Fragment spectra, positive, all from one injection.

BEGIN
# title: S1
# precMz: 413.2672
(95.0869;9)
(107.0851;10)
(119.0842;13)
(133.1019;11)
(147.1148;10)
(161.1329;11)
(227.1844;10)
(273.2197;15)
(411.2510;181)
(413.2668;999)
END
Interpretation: Composition C24H38NaO4+; not identified further. A better scan would help confirm this. Retention time: 337 s.

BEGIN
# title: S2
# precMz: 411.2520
(109.1022;10) C8H13+
(119.0865;10) C9H11+
(121.1025;7) C9H13+
(145.1024;11) C11H13+
(155.0706;11) C8H11O3+
(185.1339;9) C14H17+
(309.2571;19)
(355.2664;8)
(409.1974;7)
(411.2509;999) precursor
END
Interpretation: Ion formula probably C24H36NaO4+. Retention time: 339 s.

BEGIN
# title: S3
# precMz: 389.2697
(145.1010;399) C11H13+
(147.1180;798) C11H15+
(159.1181;180) C12H15+
(197.1342;181) C15H17+
(199.1477;239)
(213.1655;233) C16H21+
(307.2422;272) C23H31+
(325.2534;999) C23H33O+
(353.2472;199)
(371.2593;166) C24H35O3+
END
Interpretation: [M+H]+ of C24H36O4; best candidate, uncertain: 3,12-Diketocholanic acid, CC(CCC(=O)O)C1CCC2C3CCC4CC(=O)CCC4(C)C3CC(=O)C12C. Retention time: 340 s.
Possible structures for C24H36O4 [M+H]+ (probability): 3,12-Diketocholanic acid, CC(CCC(=O)O)C1CCC2C3CCC4CC(=O)CCC4(C)C3CC(=O)C12C: 0.69; 7,12-Dioxo-5beta-cholan-24-oic acid, CC(CCC(=O)O)C1CCC2C3C(=O)CC4CCCCC4(C)C3CC(=O)C12C: 0.03; not listed: 0.28

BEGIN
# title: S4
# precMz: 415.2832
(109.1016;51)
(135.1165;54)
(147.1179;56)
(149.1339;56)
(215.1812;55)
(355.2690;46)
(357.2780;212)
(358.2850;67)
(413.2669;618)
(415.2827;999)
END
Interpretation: Composition C24H40NaO4+; not identified further. Retention time: 354 s.

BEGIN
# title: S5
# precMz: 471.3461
(107.0860;592) C8H11+
(149.0975;531) C10H13O+
(161.1340;543) C12H17+
(173.1341;933) C13H17+
(189.1691;654)
(201.1650;810) C15H21+
(213.1647;740) C16H21+
(255.2089;481)
(397.3074;999)
(398.3124;712)
END
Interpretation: Ion formula probably C30H47O4+. The call may need more than this one scan. Retention time: 359 s.
Possible structures for C30H46O4 [M+H]+ (probability): C=C(C)C1CCC2(C(=O)O)CCC3(C)C(CCC4C5(C)CCC(=O)C(C)(C)C5C(O)CC43C)C12: 0.06; Gypsogenin, CC1(C)CCC2(C(=O)O)CCC3(C)C(=CCC4C5(C)CCC(O)C(C)(C=O)C5CCC43C)C2C1: 0.04; not listed: 0.90

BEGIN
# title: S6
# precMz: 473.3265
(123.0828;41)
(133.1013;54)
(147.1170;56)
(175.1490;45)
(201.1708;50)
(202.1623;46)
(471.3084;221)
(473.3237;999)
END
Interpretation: Composition C27H46NaO5+; not identified further. A better scan would help confirm this. Retention time: 360 s.

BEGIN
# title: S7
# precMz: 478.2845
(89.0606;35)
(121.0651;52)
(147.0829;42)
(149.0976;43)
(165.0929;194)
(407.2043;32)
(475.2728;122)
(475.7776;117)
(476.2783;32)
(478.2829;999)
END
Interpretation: Low-mass fragments fit 149.0976 C10H13O+, 89.0606 C4H9O2+. Retention time: 393 s.

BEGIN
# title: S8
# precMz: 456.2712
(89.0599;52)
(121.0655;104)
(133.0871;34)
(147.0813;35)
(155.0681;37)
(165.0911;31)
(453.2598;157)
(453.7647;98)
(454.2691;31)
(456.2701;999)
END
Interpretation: Low-mass fragments fit 133.0871 C6H13O3+, 121.0655 C8H9O+, 89.0599 C4H9O2+. Retention time: 393 s.

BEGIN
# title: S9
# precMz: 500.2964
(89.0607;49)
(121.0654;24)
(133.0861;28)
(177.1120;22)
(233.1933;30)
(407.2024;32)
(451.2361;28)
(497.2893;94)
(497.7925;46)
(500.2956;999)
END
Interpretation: Low-mass fragments fit 121.0654 C8H9O+, 89.0607 C4H9O2+. Retention time: 393 s.

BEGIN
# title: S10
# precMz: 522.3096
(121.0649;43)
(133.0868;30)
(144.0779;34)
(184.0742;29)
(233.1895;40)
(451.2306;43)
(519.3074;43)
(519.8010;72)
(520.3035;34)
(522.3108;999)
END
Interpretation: Low-mass fragments fit 133.0868 C6H13O3+. Retention time: 394 s.

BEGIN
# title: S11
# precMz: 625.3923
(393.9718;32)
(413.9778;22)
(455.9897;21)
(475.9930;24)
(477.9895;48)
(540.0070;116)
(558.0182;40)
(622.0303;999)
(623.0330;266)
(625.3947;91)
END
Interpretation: Ion formula probably C32H58NaO10+. This ion alone may not settle the call. Some main peaks are unassigned, so the spectrum may be mixed. Retention time: 400 s.

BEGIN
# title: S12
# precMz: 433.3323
(147.1176;186) C11H15+
(159.1176;69) C12H15+
(161.1339;160) C12H17+
(173.1336;72) C13H17+
(255.2118;790) C19H27+
(256.2152;179)
(273.2225;999) C19H29O+
(274.2260;257)
(415.3213;195) C27H43O3+
(416.3255;73)
END
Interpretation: [M+H]+ of C27H44O4; a weak lead is Barbourgenin, CC1C2C(CC3C4CCC5CC(O)CCC5(C)C4CCC32C)OC12CCC(CO)CO2 or something close to it. Retention time: 412 s.

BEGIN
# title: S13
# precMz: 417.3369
(137.0605;999) C8H9O2+
(138.0635;62)
(151.0776;45)
(161.1328;82) C12H17+
(165.0910;98) C10H13O2+
(177.0906;90)
(203.1092;63)
(207.1033;102) C12H15O3+
(217.1196;67)
(415.3257;61)
END
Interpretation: Ion formula probably C27H45O3+. A better scan would help confirm this. Retention time: 426 s.

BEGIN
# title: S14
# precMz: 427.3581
(109.1022;77) C8H13+
(121.1038;70)
(137.0973;77) C9H13O+
(165.0920;999) C10H13O2+
(166.0957;148)
(177.1619;60)
(205.1197;76)
(337.2097;149)
(355.2151;270)
(356.2198;161)
END
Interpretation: Ion formula probably C29H47O2+. Retention time: 431 s.
Possible structures for C29H46O2 [M+H]+ (probability): CC(C)=CCCC(C)=CCCC(C)CCCC1(C)CCc2c(C)c(O)c(C)c(C)c2O1: 0.44; CC(C)=CCCC(C)=CCCC(C)=CCCC(C)CCc1c(C)c(O)c(C)c(C)c1O: 0.04; not listed: 0.52

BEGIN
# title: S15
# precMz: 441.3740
(95.0874;175)
(107.0850;66)
(147.1176;67) C11H15+
(149.1373;89)
(159.1166;70)
(163.1510;137)
(165.0917;999) C10H13O2+
(175.1486;70) C13H19+
(177.1652;99) C13H21+
(439.2867;66)
END
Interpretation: C30H49O2+; most likely C30H48O2 as [M+H]+. No structure assigned. Retention time: 436 s.

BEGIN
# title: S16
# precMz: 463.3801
(149.0965;82) C10H13O+
(165.0920;999) C10H13O2+
(166.0939;122)
(177.0920;73) C11H13O2+
(191.1063;105)
(203.1065;141)
(205.1223;161)
(219.1385;82) C14H19O2+
(427.3553;160)
(428.3578;79)
END
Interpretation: C29H51O4+; most likely C29H50O4 as [M+H]+. No structure assigned. A better scan would help confirm this. Retention time: 485 s.
Possible structures for C29H50O4 [M+H]+ (probability): Cc1c(C)c2c(c(C)c1O)CCC(C)(CCCC(C)CCCC(C)(O)CCCC(C)(C)O)O2: 0.22; Cc1c(C)c2c(c(C)c1O)CCC(C)(CCCC(C)CC(O)CC(C)CCCC(C)(C)O)O2: 0.08; not listed: 0.70

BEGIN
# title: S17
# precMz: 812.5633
(184.0768;20)
(264.2690;11)
(284.2926;12)
(308.2960;36)
(326.3072;62) C20H40NO2+
(534.5224;31)
(552.4380;15)
(552.5359;999) C35H70NO3+
(553.5395;369)
(554.5414;102)
END
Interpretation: C41H83NO12P+; most likely C41H82NO12P as [M+H]+. No structure assigned. Retention time: 488 s.

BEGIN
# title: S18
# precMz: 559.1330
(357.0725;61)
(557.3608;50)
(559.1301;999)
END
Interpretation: Likely siloxane background ion. A better scan would help confirm this. Retention time: 496 s.

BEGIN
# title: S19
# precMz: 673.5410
(245.1515;136)
(279.2332;132) C18H31O2+
(309.2581;523) C23H33+
(337.2536;352) C24H33O+
(338.2564;167)
(355.2636;999) C24H35O2+
(356.2641;192)
(357.2756;490)
(358.2812;171)
(373.2747;150) C24H37O3+
END
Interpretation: Likely CCCCCCCCC=CCCCCCCCC(=O)OC1CCC2(C)C(C1)CC(O)C1C2CC(O)C2(C)C(C(C)CCC(=O)O)CCC12 or a close isomer (C42H72O6, [M+H]+). Likely class: Steroids and steroid derivatives. A better scan would help confirm this. Retention time: 561 s.

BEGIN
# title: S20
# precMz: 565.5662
(281.2962;266) C18H37N2+
(282.2805;954) C18H36NO+
(283.2846;289)
(299.3082;281) C18H39N2O+
(309.3278;154) C20H41N2+
(310.3127;999) C20H40NO+
(311.3155;292)
(327.3393;187) C20H43N2O+
(328.3385;79)
(565.5710;89) precursor
END
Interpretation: Likely N-[2-(hexadecanoylamino)ethyl]octadecanamide, CCCCCCCCCCCCCCCCCC(=O)NCCNC(=O)CCCCCCCCCCCCCCC or a close isomer (C36H72N2O2, [M+H]+). Retention time: 567 s.
Possible structures for C36H72N2O2 [M+H]+ (probability): N-[2-(hexadecanoylamino)ethyl]octadecanamide, CCCCCCCCCCCCCCCCCC(=O)NCCNC(=O)CCCCCCCCCCCCCCC: 0.73; not listed: 0.27

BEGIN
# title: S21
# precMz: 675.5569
(215.1821;74)
(261.1864;73) C17H25O2+
(265.2532;104) C18H33O+
(275.2029;74) C18H27O2+
(283.2622;73)
(321.2592;77) C24H33+
(339.2705;179) C24H35O+
(357.2796;999) C24H37O2+
(358.2842;231)
(359.2875;70)
END
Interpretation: C42H75O6+; most likely C42H74O6 as [M+H]+. No structure assigned. Retention time: 574 s.
Possible structures for C42H74O6 [M+H]+ (probability): CCCCCCC(O)CCCCCCCCCCC(=O)OC1CCC2(C)C(CCC3C2CC(O)C2(C)C(C(C)CCC(=O)O)CCC32)C1 (in silico): 0.08; CCCCCCC(O)CCCCCCCCCCC(=O)OC1CCC2(C)C(C1)CC(O)C1C2CCC2(C)C(C(C)CCC(=O)O)CCC12 (in silico): 0.06; not listed: 0.86

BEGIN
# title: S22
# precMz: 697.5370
(184.8916;18)
(190.9016;20)
(308.3070;40)
(323.2611;78) C20H35O3+
(324.2635;18)
(397.2720;27) C24H38NaO3+
(697.5381;999) precursor
END
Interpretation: Ion formula probably C42H74NaO6+. Retention time: 574 s.
Possible structures for C42H74O6 [M+Na]+ (probability): CCCCCCC(O)CCCCCCCCCCC(=O)OC1CCC2(C)C(C1)CC(O)C1C2CCC2(C)C(C(C)CCC(=O)O)CCC12 (in silico): 0.08; CCCCCCC(O)CCCCCCCCCCC(=O)OC1CCC2(C)C(CCC3C2CC(O)C2(C)C(C(C)CCC(=O)O)CCC32)C1 (in silico): 0.06; not listed: 0.86

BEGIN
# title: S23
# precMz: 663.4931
(128.0323;33) C3H7NNaO3+
(264.2717;32)
(334.2366;25) C18H33NNaO3+
(421.2686;184) C21H38N2NaO5+
(422.2700;30)
(435.2821;21)
(576.4619;112) C33H63NNaO5+
(577.4635;40)
(645.4847;34) C36H66N2NaO6+
(663.4932;999) precursor
END
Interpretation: [M+Na]+ of C36H68N2O7; a weak lead is Topostin D (D640), CCCCCCCCCCCCCC(CC(=O)NCC(=O)NC(CO)C(=O)O)OC(=O)CCCCCCCCCCCC(C)C or something close to it. Retention time: 590 s.
Possible structures for C36H68N2O7 [M+Na]+ (probability): CC(C)CCCCCCCCCCCC(=O)OC(CCCCCCCCCCC(C)C)CC(=O)NCC(=O)NC(CO)C(=O)O: 0.30; Topostin D (D640), CCCCCCCCCCCCCC(CC(=O)NCC(=O)NC(CO)C(=O)O)OC(=O)CCCCCCCCCCCC(C)C: 0.11; NAGlySer 15:0/16:0, CCCCCCCCCCCCCCC(=O)OC(CCCCCCCC)CCCCCCC(=O)NCC(=O)NC(CO)C(=O)O: 0.04; CC(C)CCCCCCCCCCCC(CC(=O)NCC(=O)NC(CO)C(=O)O)OC(=O)CCCCCCCCCCC(C)C (in silico): 0.03; not listed: 0.52

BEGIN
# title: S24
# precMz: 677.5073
(128.0312;16)
(417.2758;16) C22H38N2NaO4+
(435.2863;131) C22H40N2NaO5+
(436.2879;52)
(443.3505;19)
(590.4780;116) C34H65NNaO5+
(591.4819;47)
(659.5052;34)
(660.4960;28)
(677.5087;999) precursor
END
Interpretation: [M+Na]+ of C37H70N2O7; a weak lead is CC(C)CCCCCCCCCCCC(=O)OC(CCCCCCCCCCCC(C)C)CC(=O)NCC(=O)NC(CO)C(=O)O or something close to it. A better scan would help confirm this. Retention time: 600 s.
Possible structures for C37H70N2O7 [M+Na]+ (probability): CC(C)CCCCCCCCCCCC(=O)OC(CCCCCCCCCCCC(C)C)CC(=O)NCC(=O)NC(CO)C(=O)O: 0.58; not listed: 0.42

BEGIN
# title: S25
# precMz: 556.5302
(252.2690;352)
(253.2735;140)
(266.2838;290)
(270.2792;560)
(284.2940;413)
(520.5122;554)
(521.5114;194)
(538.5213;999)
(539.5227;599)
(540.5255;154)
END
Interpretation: Composition C34H70NO4+; not identified further. A better scan would help confirm this. Retention time: 603 s.

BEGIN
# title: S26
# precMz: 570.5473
(254.2859;148) C17H36N+
(266.2853;669) C18H36N+
(268.2642;170) C17H34NO+
(284.2951;879) C18H38NO+
(285.2979;184)
(534.5281;282) C35H68NO2+
(535.5309;206)
(552.5352;999)
(553.5414;485)
(570.5492;107) precursor
END
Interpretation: Composition C35H72NO4+; not identified further. A better scan would help confirm this. Retention time: 621 s.

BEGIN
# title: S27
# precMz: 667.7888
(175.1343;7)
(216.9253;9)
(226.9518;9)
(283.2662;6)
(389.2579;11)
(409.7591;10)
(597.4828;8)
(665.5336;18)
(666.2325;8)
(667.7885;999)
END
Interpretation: Likely inorganic or metal-containing ion. A better scan would help confirm this. Retention time: 626 s.

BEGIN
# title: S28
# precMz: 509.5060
(226.2157;143)
(253.2646;148) C16H33N2+
(254.2489;999) C16H32NO+
(255.2545;85)
(271.2758;95) C16H35N2O+
(281.2977;142) C18H37N2+
(282.2812;723) C18H36NO+
(283.2840;163)
(299.3060;152) C18H39N2O+
(310.3113;150) C20H40NO+
END
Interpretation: [M+H]+ of C32H64N2O2; a weak lead is N-[2-(tetradecanoylamino)ethyl]hexadecanamide, CCCCCCCCCCCCCCCC(=O)NCCNC(=O)CCCCCCCCCCCCC or something close to it. Retention time: 630 s.
Possible structures for C32H64N2O2 [M+H]+ (probability): N-[2-(tetradecanoylamino)ethyl]hexadecanamide, CCCCCCCCCCCCCCCC(=O)NCCNC(=O)CCCCCCCCCCCCC: 0.50; not listed: 0.50

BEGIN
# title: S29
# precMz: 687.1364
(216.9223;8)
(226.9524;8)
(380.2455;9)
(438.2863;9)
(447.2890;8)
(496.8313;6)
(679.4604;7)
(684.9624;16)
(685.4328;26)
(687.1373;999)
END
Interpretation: Likely inorganic or metal-containing ion. A better scan would help confirm this. Retention time: 641 s.

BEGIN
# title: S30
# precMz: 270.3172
(186.2232;298) C12H28N+
(187.2230;54)
(270.3168;999) precursor
END
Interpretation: Composition C18H40N+; not identified further. Retention time: 646 s.

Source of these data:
Sample origin: Homo sapiens
MS platform: maXis
Preparation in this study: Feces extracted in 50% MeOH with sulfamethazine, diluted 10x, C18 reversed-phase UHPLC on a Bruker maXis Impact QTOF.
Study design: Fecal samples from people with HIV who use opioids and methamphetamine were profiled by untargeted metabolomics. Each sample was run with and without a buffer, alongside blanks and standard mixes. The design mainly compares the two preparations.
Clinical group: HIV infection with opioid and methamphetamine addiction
Extract: 50% methanol
Material: feces
Treatment: no buffer
Method: C18 RP-UHPLC, Bruker maXis Impact
Dataset: SEED - HNRC MIBI HIV fecal samples 04042019
